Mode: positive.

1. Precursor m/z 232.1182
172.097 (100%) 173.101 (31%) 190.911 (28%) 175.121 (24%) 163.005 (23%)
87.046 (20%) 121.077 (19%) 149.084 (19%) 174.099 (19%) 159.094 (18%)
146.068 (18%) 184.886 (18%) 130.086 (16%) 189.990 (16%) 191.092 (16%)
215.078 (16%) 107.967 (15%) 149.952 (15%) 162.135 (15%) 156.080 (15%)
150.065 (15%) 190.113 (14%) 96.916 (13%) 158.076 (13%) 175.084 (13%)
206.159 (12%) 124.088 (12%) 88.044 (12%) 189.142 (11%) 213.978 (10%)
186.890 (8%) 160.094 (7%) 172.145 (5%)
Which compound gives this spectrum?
C10H18NO5+; most likely C10H17NO5 as [M+H]+. No structure assigned. Much of the strong signal is not assigned to this ion. tR 9.1 min.

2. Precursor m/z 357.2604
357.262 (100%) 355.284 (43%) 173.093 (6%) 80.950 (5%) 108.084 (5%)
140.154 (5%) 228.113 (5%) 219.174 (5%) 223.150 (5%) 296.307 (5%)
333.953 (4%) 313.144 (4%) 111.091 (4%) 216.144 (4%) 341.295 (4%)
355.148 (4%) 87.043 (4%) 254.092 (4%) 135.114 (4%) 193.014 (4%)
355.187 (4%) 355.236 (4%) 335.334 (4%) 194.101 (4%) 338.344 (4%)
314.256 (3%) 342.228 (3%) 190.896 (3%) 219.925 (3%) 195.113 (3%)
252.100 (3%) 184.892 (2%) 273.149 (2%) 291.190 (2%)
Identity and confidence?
Small ions: 111.091 C6H11N2+, 87.043 C4H7O2+. No confident formula. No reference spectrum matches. tR 9.2 min.

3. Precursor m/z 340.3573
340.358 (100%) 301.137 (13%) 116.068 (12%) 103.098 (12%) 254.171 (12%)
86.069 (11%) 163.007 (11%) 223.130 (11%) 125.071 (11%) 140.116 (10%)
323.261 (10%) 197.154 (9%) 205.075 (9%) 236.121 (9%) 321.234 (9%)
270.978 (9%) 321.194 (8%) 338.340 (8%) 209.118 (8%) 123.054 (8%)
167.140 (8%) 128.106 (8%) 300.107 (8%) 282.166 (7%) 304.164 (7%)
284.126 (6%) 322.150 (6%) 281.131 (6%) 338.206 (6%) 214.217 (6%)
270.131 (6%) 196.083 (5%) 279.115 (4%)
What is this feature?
Ion formula probably C22H46NO+. A better scan would help confirm this. tR 9.2 min.

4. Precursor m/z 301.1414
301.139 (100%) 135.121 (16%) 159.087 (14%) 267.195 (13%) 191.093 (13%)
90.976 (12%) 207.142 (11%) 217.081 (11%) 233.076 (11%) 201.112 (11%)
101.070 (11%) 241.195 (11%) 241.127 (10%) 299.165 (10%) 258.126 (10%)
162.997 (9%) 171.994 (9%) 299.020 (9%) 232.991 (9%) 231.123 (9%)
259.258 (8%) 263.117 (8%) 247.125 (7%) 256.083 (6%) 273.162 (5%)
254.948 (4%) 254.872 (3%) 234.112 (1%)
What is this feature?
Ion formula probably C16H22NaO4+. A better scan would help confirm this. tR 9.2 min.

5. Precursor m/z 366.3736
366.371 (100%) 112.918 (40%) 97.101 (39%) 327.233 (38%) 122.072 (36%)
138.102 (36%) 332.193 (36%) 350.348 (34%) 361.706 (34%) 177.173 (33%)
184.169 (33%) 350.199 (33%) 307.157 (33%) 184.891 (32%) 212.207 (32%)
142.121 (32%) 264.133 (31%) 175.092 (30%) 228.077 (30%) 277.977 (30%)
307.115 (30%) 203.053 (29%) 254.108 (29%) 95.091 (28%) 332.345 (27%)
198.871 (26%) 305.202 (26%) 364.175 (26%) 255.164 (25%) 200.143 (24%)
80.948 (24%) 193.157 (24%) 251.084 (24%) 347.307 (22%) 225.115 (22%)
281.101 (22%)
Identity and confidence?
Ion formula probably C24H48NO+. A better scan would help confirm this. Much of the strong signal is not assigned to this ion. tR 9.3 min.

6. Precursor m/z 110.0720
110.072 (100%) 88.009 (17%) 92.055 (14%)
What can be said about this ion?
C5H8N3+; most likely C5H7N3 as [M+H]+. No structure assigned. tR 9.3 min.

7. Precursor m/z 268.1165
268.117 (100%)(C11H19NNaO5+ precursor) 186.113 (45%)(C9H16NO3+ loss of C2H3NaO2) 172.098 (16%) 208.095 (10%)(C9H15NNaO3+ loss of C2H4O2) 173.104 (9%)
101.061 (9%)(C5H9O2+) 249.142 (9%) 252.153 (5%) 97.104 (5%) 80.948 (5%)
229.039 (4%) 187.117 (4%) 199.096 (4%)(C10H15O4+ loss of CH4NNaO) 87.043 (4%)(C4H7O2+) 133.074 (4%)
224.087 (4%) 102.063 (4%) 164.121 (4%) 189.049 (4%) 174.136 (3%)
209.124 (3%) 194.084 (3%) 177.107 (3%) 266.163 (3%) 169.122 (3%)(C10H17O2+ loss of CH2NNaO3)
187.848 (3%) 243.832 (2%) 147.069 (2%) 179.057 (2%) 174.062 (2%)
What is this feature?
Ion formula probably C11H19NNaO5+. (p = 0.57). tR 9.5 min.
Possible structures for C11H19NO5 [M+Na]+ (probability): CC(=O)OCCCN(CCOC(C)=O)C(C)=O (in silico) 0.11 | CC(=O)OCCN1CCC(O)C1COC(C)=O 0.05 | something else 0.84

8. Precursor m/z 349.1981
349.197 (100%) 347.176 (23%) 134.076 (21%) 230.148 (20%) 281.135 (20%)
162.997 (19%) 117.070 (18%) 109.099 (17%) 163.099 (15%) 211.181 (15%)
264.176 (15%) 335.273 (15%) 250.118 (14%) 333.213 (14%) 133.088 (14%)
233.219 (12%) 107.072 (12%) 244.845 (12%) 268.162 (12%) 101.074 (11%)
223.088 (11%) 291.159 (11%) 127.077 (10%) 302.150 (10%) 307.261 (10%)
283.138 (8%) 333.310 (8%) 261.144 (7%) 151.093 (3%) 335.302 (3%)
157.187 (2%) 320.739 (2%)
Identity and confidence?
Losses from the precursor: C5H8 to 281.135. Small ions: 117.070 C9H9+. No confident formula. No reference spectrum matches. tR 9.5 min.

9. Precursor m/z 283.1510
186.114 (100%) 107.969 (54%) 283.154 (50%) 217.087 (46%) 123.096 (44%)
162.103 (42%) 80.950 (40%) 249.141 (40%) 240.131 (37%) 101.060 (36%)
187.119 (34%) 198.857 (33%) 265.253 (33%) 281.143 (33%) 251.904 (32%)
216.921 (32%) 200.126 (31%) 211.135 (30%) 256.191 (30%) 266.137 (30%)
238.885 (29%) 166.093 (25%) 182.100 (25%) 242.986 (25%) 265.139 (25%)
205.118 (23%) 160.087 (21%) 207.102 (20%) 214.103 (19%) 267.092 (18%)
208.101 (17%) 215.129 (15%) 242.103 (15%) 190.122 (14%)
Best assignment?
Losses from the precursor: H2O to 265.139. Small ions: 160.087 C9H10N3+. No confident formula. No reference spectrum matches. tR 9.5 min.

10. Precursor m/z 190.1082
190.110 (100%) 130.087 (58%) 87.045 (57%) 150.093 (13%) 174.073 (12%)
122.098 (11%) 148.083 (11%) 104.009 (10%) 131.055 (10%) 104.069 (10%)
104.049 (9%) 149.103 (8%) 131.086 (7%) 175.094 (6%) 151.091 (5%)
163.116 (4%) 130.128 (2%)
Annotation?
Losses from the precursor: C2H4O2 to 130.087. Small ions: 130.087 C6H12NO2+, 87.045 C4H7O2+. Ranked ion formulas (unconfirmed): C8H16NO4+ (score 0.39, explains 33%). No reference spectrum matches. tR 9.5 min.

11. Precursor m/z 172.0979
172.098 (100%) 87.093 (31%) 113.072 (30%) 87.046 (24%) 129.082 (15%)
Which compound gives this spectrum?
Ion formula probably C8H14NO3+. A better scan would help confirm this. tR 9.6 min.

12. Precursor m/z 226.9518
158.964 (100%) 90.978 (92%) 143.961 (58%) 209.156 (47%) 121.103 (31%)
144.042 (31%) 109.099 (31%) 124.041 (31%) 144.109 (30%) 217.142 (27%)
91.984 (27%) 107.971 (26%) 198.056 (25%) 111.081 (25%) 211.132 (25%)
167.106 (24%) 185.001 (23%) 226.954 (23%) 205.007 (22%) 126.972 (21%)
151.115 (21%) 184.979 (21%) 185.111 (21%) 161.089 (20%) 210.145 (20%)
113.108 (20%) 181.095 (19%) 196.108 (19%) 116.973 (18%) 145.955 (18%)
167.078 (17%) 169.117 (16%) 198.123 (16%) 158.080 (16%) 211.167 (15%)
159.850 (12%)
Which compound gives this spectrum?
No confident formula. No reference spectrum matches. tR 9.7 min.

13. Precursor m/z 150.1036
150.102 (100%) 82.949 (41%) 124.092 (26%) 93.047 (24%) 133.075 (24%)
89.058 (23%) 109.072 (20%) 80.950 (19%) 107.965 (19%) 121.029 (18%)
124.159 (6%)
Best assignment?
Ion formula probably C8H12N3+. A better scan would help confirm this. tR 9.9 min.

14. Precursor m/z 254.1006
254.101 (100%)(C10H17NNaO5+ precursor) 172.097 (81%)(C8H14NO3+ loss of C2H3NaO2) 173.099 (11%) 87.045 (5%)(C4H7O2+) 172.122 (4%)
195.076 (4%) 194.081 (4%)(C10H12NO3+ loss of H5NaO2) 196.099 (3%)
Identity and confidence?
C10H17NNaO5+; most likely C10H17NO5 as [M+Na]+. No structure assigned. A better scan would help confirm this. (p = 0.72). tR 9.9 min.
Possible structures for C10H17NO5 [M+Na]+ (probability): 2-[acetyl(2-acetyloxyethyl)amino]ethyl acetate, CC(=O)OCCN(CCOC(C)=O)C(C)=O 0.35 | something else 0.65

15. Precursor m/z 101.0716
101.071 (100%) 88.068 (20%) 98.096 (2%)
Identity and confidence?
Ion formula probably C4H9N2O+. A better scan would help confirm this. tR 9.9 min.

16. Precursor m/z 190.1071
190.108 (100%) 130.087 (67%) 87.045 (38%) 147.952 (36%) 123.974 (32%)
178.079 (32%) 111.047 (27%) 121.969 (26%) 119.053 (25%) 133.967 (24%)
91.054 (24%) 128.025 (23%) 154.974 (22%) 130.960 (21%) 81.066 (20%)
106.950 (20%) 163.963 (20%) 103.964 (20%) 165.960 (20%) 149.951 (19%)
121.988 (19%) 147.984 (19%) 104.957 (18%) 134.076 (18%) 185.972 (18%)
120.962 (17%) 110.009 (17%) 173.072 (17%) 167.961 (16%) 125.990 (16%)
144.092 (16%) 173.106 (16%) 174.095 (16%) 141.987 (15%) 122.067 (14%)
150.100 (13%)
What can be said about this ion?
Ion formula probably C8H16NO4+. Much of the strong signal is not assigned to this ion. tR 10.0 min.

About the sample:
Sample origin: Homo sapiens
MS platform: maXis
Preparation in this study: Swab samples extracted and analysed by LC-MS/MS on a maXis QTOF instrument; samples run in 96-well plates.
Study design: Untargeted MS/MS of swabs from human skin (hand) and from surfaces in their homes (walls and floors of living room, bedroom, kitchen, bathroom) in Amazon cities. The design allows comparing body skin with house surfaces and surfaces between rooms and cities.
Material: skin of right hand
Title: Amazon skin and environmental samples
